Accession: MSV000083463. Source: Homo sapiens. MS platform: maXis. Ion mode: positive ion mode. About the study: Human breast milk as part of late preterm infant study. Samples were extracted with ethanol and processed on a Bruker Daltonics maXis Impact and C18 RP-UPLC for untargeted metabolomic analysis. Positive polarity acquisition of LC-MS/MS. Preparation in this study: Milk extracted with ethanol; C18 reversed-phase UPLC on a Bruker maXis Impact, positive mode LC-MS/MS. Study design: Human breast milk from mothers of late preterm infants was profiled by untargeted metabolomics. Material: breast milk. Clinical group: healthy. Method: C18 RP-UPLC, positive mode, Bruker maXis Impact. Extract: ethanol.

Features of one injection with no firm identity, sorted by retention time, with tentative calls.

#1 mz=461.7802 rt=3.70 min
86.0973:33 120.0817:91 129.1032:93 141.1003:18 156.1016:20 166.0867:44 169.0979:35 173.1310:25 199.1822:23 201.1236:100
Fragments with one fitting formula: 156.1016 C8H14NO2+.

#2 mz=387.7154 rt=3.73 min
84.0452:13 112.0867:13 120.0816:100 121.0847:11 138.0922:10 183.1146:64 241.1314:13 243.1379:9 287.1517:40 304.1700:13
Unknown.

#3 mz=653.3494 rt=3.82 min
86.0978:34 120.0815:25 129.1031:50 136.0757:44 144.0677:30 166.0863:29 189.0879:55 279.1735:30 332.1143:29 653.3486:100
Fragments with one fitting formula: 166.0863 C9H12NO2+, 136.0757 C8H10NO+. Often a marker: 136.0757 (tyrosine immonium); isomers are possible.

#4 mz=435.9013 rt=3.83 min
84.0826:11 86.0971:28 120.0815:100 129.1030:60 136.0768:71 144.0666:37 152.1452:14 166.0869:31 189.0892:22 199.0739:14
Fragments with one fitting formula: 86.0971 C5H12N+. Often a marker: 86.0971 (leucine or isoleucine immonium); isomers are possible.

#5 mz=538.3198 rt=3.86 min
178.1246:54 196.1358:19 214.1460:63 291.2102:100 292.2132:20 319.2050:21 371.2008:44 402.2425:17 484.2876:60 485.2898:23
Losses from the precursor: 3 H2O to 484.2876.

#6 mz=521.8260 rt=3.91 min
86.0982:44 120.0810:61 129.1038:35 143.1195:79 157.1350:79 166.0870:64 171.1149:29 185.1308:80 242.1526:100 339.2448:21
Fragments with one fitting formula: 120.0810 C8H10N+. Often a marker: 120.0810 (phenylalanine immonium); isomers are possible.

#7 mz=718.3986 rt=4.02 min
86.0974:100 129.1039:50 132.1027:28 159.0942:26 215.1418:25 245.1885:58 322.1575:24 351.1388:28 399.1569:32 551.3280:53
Ion formula probably C31H56N7O12+.
Peak formulas, by exact mass: 399.1569: C14H27N2O11+ | 245.1885: C17H25O+ | 215.1418: C15H19O+

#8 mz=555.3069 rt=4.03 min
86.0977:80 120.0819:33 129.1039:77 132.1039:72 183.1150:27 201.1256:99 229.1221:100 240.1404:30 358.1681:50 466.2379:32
Unknown.

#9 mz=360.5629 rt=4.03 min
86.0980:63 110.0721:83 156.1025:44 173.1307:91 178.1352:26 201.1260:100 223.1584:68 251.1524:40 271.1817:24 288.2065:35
No confident match or formula.

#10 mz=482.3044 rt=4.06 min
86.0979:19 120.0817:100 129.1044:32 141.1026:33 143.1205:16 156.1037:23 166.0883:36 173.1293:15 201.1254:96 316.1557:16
Fragments with one fitting formula: 141.1026 C7H13N2O+.

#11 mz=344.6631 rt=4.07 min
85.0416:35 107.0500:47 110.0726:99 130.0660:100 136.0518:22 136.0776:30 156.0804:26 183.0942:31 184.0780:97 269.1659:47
No annotation.

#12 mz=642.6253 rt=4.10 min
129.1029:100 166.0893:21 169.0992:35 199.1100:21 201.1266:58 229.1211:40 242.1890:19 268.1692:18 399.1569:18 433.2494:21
Unknown.

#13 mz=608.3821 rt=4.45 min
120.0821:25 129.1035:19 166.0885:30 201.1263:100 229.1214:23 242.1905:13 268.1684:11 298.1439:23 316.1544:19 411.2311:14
Not annotated.

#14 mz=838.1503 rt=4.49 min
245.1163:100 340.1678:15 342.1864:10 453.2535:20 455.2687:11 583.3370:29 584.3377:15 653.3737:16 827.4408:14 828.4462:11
No confident match or formula.

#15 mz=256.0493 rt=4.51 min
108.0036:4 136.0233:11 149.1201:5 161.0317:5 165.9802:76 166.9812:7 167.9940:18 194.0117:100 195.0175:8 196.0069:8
Tentative formulas, best first: C7H14NO7S+ (score 0.12, explains 65%).
